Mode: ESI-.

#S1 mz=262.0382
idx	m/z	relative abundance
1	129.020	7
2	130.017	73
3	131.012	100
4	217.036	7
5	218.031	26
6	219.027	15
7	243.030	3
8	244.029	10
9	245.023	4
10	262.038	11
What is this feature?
Reads as metal adduct ion. Observed at 777 s. CE 30.

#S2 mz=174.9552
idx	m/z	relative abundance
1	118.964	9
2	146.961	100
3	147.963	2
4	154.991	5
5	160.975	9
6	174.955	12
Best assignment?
Likely calcium adduct ion: CaC3H3O6-. This scan alone may not settle the call. Observed at 777 s. CE 30.

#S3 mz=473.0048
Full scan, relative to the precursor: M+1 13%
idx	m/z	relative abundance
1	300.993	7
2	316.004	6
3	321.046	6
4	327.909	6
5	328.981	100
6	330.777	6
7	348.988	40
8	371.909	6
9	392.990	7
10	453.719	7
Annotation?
Reads as inorganic or metal-containing ion. This scan alone may not settle the call. Observed at 780 s. CE 30.

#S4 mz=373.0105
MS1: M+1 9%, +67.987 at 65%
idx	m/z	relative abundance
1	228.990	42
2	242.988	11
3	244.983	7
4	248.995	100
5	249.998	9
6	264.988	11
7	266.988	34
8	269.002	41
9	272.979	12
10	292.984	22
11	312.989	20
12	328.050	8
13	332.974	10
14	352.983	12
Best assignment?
Reads as metal adduct ion. Observed at 781 s. CE 30.

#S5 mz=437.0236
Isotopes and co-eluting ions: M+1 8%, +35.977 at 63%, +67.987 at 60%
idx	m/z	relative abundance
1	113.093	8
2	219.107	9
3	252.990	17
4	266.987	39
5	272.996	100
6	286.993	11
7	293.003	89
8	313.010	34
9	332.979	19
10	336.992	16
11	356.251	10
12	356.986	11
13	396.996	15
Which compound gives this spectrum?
Ranked ion formulas (unconfirmed): C16H13N4O7S2-, score 0.11. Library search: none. Observed at 782 s. CE 30.

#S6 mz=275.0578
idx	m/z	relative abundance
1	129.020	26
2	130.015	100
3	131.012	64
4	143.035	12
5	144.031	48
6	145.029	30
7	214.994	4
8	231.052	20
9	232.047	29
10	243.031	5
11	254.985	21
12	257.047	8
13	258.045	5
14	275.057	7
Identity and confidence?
Likely nickel adduct ion: NiC12H15N3O-. Observed at 782 s. CE 30.

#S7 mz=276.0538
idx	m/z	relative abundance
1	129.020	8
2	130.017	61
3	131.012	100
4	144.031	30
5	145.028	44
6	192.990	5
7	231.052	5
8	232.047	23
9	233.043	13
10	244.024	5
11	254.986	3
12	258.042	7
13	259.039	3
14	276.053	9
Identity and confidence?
Ranked ion formulas (unconfirmed): C13H11ClN3O2-, score 0.27. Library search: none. Observed at 783 s. CE 30.

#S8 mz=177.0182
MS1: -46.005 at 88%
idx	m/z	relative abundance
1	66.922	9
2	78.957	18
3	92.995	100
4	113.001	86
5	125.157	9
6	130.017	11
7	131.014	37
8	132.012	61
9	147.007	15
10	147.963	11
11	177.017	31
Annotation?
Precursor loses CH2O to 147.007, CH2O2 + H2O to 113.001. No formula scored well. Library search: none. Observed at 783 s. CE 30.

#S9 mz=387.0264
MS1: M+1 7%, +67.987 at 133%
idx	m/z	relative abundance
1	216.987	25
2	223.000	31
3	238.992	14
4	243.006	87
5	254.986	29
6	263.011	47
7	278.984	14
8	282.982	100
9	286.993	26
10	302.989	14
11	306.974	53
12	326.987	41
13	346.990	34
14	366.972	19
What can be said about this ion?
Ranked ion formulas (unconfirmed): C15H10F3N2O5S-, score 0.20. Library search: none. Observed at 783 s. CE 30.

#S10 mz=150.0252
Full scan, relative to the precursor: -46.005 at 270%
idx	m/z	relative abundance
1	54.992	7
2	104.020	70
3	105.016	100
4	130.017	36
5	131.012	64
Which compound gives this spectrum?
Precursor loses HF to 130.017, CH2O2 to 104.020. No formula scored well. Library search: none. Observed at 784 s. CE 30.

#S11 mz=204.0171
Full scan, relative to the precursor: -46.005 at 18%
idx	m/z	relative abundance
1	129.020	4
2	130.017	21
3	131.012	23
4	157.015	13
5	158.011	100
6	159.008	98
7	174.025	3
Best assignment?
Precursor loses CH2O2 to 158.011, C2H2O3 to 130.017. Ranked ion formulas (unconfirmed): C5H7N3O4P-, score 0.24. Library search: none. Observed at 784 s. CE 30.

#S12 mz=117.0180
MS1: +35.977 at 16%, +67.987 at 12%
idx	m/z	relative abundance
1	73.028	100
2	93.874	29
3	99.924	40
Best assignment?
Reads as inorganic or metal-containing ion. This scan alone may not settle the call. Observed at 785 s. CE 30.

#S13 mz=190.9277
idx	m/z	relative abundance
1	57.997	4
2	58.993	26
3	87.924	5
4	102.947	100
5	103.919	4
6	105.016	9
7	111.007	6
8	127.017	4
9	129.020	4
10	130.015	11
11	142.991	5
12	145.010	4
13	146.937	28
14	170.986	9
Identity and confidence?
Reads as inorganic or metal-containing ion. Observed at 787 s. CE 30.

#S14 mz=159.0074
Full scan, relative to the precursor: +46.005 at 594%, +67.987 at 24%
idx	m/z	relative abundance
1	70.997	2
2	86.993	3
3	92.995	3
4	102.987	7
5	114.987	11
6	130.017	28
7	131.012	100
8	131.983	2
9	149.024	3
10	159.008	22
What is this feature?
C9H3O3-; most likely C9H4O3 as [M-H]-. No structure assigned. Observed at 788 s. CE 30.

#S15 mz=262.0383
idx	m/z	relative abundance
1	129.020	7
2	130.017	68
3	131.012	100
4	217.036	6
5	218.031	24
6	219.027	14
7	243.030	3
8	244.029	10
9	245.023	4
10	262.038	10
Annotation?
Reads as metal adduct ion. Observed at 788 s. CE 30.

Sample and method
Organism: Homo sapiens
Mass spectrometer: Agilent 6545 QTOF
Sample: material: breast cancer cells; genotype: control (empty vector); strain: MDA-MB-231; extract: 80% methanol; chromatography: Reversed phase; Agilent InfityLab Poroshell 120 SB-C18 (100 x 2.1mm, 2.7um)
Dataset: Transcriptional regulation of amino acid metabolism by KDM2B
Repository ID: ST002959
